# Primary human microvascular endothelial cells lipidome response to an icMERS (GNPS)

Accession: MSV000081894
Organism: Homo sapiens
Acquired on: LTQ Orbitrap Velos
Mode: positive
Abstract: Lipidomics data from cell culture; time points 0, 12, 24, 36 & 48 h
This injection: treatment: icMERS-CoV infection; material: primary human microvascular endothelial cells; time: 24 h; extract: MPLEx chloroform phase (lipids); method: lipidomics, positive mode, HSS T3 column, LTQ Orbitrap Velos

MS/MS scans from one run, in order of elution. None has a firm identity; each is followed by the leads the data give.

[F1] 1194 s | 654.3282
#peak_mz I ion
581.2409 100 C29H43O8P2+
637.3057 33
525.1779 21 C25H35O8P2+
393.0887 10 C18H21NO5P2+•
598.2325 8
648.9164 6
195.9691 6
580.0943 5
614.3721 5
352.0254 5
583.2574 5 C29H45O8P2+
127.9830 4
477.0300 4
-> Tentative composition C33H54NO8P2+. Confidence 0.58.
Chance of each structure for C33H50O8P2 [M+NH4]+: CC(C)(C)c1ccc(OP2(=O)OCC3(CO2)COP(=O)(Oc2ccc(C(C)(C)C)cc2C(C)(C)C)OC3)c(C(C)(C)C)c1: 0.33; none of these: 0.67

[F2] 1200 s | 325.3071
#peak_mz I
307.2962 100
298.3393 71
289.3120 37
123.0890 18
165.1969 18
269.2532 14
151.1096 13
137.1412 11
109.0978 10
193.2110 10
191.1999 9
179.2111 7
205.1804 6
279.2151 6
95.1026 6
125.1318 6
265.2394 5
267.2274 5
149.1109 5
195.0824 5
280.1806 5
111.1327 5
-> The ion is C21H41O2+. This scan alone may not settle the call.

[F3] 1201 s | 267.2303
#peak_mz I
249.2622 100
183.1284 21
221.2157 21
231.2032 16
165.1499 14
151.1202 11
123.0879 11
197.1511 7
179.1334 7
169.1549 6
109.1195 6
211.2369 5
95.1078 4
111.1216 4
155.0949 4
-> The ion is C17H31O2+. This scan alone may not settle the call. Some main peaks are unassigned, so the spectrum may be mixed.

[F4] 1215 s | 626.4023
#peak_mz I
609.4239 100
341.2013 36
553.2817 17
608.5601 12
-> The ion is C37H56NO7+. This scan alone may not settle the call. Some main peaks are unassigned, so the spectrum may be mixed.

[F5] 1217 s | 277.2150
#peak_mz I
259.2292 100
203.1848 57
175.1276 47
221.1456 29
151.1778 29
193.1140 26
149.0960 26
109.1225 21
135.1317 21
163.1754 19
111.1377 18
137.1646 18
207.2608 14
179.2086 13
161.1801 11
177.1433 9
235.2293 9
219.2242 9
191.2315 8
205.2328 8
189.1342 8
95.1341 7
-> Tentative composition C18H29O2+. Some main peaks are unassigned, so the spectrum may be mixed.

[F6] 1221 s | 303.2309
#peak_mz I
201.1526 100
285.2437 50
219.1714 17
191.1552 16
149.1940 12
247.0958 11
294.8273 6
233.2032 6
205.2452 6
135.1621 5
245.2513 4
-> The ion is C20H31O2+. This scan alone may not settle the call.

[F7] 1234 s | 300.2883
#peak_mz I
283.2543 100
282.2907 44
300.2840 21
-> The ion is C18H38NO2+. Some main peaks are unassigned, so the spectrum may be mixed.

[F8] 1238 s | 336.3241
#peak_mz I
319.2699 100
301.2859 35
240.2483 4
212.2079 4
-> The ion is C22H42NO+. This scan alone may not settle the call. Some main peaks are unassigned, so the spectrum may be mixed.

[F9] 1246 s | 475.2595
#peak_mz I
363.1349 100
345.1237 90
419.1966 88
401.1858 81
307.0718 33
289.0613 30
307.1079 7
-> Mass differences fit C4H8 to 419.1966. Formula candidates: C27H40O5P+ (score 0.09, explains 95%). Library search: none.

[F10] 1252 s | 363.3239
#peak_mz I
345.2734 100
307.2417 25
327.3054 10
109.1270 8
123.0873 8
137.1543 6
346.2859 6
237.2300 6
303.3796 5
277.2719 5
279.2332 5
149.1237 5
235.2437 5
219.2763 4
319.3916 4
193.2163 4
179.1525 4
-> Tentative composition C24H43O2+. This scan alone may not settle the call. Some main peaks are unassigned, so the spectrum may be mixed.

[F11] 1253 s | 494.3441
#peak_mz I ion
269.1739 100 C15H25O4+
255.2310 99 C16H31O2+
209.1530 95 C13H21O2+
165.1632 44 C12H21+
109.1008 37 C8H13+
163.1476 34 C12H19+
123.1164 30 C9H15+
251.1634 27 C15H23O3+
153.0907 26 C9H13O2+
139.0750 21 C8H11O2+
233.1533 21 C15H21O2+
95.0849 17 C7H11+
181.1581 17 C12H21O+
151.1477 13 C11H19+
191.1426 12 C13H19O+
107.0849 10 C8H11+
205.1578 10 C14H21O+
121.1006 10 C9H13+
295.2252 9 C18H31O3+
135.0805 8 C9H11O+
477.3156 8
167.1063 7 C10H15O2+
-> Ion C28H48NO6+, likely [M+NH4]+ of C28H44O6; structure open. Confidence 0.78.

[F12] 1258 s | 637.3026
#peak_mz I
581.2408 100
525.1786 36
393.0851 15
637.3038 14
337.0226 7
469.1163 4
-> Mass differences fit C4H8 to 581.2408. Formula candidates: C29H49O15+ (score 0.69, explains 96%). The first would be C29H48O15 as [M+H]+. Assuming C29H49O15+: peaks explained: 581.2408 C25H41O15+, 525.1786 C21H33O15+, 469.1163 C17H25O15+, 393.0851 C11H21O15+, 337.0226 C7H13O15+. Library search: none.

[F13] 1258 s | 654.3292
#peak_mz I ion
581.2402 100 C29H43O8P2+
637.3027 34 C33H51O8P2+
525.1774 23 C25H35O8P2+
400.1771 7
390.8201 7
411.3674 7
469.1080 6
260.0225 6 C9H12NO4P2+
630.5209 6
368.4317 6
291.3061 6
430.7574 6
355.6782 6
501.4592 6
155.8805 5
517.9313 5
339.8073 5
-> Tentative composition C33H54NO8P2+. Confidence 0.58.
Chance of each structure for C33H50O8P2 [M+NH4]+: CC(C)(C)c1ccc(OP2(=O)OCC3(CO2)COP(=O)(Oc2ccc(C(C)(C)C)cc2C(C)(C)C)OC3)c(C(C)(C)C)c1: 0.33; none of these: 0.67

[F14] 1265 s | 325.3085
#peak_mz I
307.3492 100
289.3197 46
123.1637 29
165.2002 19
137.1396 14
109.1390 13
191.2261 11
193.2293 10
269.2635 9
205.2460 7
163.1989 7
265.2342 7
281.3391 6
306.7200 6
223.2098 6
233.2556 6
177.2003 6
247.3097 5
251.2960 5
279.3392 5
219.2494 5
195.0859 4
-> The ion is C21H41O2+. This scan alone may not settle the call. Some main peaks are unassigned, so the spectrum may be mixed.

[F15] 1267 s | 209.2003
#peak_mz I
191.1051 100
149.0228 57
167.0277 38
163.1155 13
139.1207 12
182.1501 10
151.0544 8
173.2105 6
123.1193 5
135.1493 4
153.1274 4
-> Tentative composition C13H25N2+. The call may need more than this one scan. Some main peaks are unassigned, so the spectrum may be mixed.

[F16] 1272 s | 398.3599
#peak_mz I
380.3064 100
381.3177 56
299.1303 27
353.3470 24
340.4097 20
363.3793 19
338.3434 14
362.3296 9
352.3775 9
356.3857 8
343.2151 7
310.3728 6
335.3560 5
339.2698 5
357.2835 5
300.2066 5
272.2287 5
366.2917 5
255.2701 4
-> Tentative composition C24H48NO3+. This scan alone may not settle the call. Some main peaks are unassigned, so the spectrum may be mixed.

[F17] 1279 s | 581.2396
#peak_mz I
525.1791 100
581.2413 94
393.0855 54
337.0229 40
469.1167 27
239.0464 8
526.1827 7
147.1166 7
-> Mass differences fit C4H8 to 525.1791. By mass alone: 147.1166 C11H15+. Formula: undetermined. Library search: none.

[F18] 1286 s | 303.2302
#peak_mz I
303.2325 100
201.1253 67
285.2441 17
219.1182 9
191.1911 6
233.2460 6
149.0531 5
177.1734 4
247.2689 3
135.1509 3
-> Tentative composition C20H31O2+. This scan alone may not settle the call.

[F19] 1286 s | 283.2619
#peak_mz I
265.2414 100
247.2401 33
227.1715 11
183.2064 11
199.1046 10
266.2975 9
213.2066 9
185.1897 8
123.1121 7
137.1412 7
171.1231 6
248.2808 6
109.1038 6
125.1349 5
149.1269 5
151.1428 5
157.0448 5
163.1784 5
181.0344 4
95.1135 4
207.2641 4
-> Ion C18H35O2+, likely [M+H]+ of C18H34O2; structure open. Some main peaks are unassigned, so the spectrum may be mixed.

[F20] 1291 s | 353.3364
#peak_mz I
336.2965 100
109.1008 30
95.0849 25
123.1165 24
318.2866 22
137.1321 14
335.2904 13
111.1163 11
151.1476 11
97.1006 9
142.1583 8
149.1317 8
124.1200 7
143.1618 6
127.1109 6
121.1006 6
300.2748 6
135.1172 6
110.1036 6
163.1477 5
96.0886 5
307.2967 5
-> By mass alone: 151.1476 C11H19+, 149.1317 C11H17+, 142.1583 C9H20N+, 137.1321 C10H17+, 127.1109 C8H15O+, 123.1165 C9H15+, 121.1006 C9H13+, 111.1163 C8H15+, 109.1008 C8H13+, 97.1006 C7H13+, 95.0849 C7H11+. Formula: undetermined. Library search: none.

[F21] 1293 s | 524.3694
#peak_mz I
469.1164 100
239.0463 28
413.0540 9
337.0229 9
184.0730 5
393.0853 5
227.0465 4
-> The ion is C26H55NO7P+. Some main peaks are unassigned, so the spectrum may be mixed.

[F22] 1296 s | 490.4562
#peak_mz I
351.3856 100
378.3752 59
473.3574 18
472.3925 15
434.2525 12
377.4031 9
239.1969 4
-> The ion is C28H56N7+. This scan alone may not settle the call.
